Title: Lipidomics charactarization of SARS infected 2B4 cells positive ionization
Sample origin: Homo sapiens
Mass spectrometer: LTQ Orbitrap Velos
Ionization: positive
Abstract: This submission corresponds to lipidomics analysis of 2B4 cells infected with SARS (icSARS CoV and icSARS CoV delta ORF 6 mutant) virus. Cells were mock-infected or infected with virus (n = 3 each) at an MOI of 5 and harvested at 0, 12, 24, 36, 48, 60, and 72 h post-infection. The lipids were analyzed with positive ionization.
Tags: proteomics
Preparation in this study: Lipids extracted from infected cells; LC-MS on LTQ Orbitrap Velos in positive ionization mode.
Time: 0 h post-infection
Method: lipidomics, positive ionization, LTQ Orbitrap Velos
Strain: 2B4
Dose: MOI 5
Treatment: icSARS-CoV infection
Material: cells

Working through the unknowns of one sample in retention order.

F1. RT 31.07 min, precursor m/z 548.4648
219.173;239(C15H23O+) 270.278;587(C17H36NO+) 288.289;13 305.210;44(C19H29O3+) 376.392;238(C26H50N+) 394.403;106(C26H52NO+) 474.367;24 492.404;15 530.394;31 548.465;1000(C34H62NO4+ (precursor))
-> Ion formula probably C34H62NO4+. This scan alone may not settle the call. Confidence 0.77.

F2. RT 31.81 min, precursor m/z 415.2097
107.049;22 119.085;1000(C9H11+) 143.106;103(C8H15O2+) 171.137;52(C10H19O2+) 270.278;48 298.309;83 359.175;41
-> Ion formula probably C24H31O6+. This scan alone may not settle the call. Confidence 0.73.
Ranked candidates for C24H30O6 [M+H]+: CCc1ccc(C2OC3COC(c4ccc(CC)cc4)OC3C(C(O)CO)O2)cc1: 8%; Dimethyldibenzylidene sorbitol, Cc1ccc(C2OC3COC(c4ccc(C)c(C)c4)OC3C(C(O)CO)O2)cc1C: 6%; other: 86%

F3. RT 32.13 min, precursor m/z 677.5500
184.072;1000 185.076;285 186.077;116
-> Reads as inorganic or metal-containing ion. This scan alone may not settle the call. Confidence 0.75.

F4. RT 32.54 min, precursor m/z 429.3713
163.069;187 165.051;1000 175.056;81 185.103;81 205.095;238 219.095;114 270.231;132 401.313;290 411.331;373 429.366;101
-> Ion formula C29H49O2+; adduct and structure open. This scan alone may not settle the call. Some main peaks are unassigned, so the spectrum may be mixed.

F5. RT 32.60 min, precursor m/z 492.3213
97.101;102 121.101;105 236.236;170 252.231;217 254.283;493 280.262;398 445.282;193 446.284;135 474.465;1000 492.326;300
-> Small ions: 121.101 C9H13+, 97.101 C7H13+.

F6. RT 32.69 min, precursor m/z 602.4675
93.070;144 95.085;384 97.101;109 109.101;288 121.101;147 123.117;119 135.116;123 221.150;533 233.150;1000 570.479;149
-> Small ions: 135.116 C10H15+, 123.117 C9H15+, 121.101 C9H13+, 109.101 C8H13+, 97.101 C7H13+, 95.085 C7H11+, 93.070 C7H9+.

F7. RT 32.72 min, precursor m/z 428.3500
111.044;38 157.122;38 185.116;60 185.153;868(C11H21O2+) 186.120;36 203.127;60 204.131;40 270.278;1000(C17H36NO+) 288.289;35 298.309;45(C19H40NO+)
-> Ion formula probably C28H46NO2+. This scan alone may not settle the call. Confidence 0.83.

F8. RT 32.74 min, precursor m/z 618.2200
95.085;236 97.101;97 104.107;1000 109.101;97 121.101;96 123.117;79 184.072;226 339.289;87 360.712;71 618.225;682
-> Ranked ion formulas (unconfirmed): C23H40NO18+ (score 0.63, explains 65%). Assuming C23H40NO18+: assigned ions: 123.117 C9H15+, 121.101 C9H13+, 109.101 C8H13+, 104.107 C5H14NO+, 97.101 C7H13+, 95.085 C7H11+.
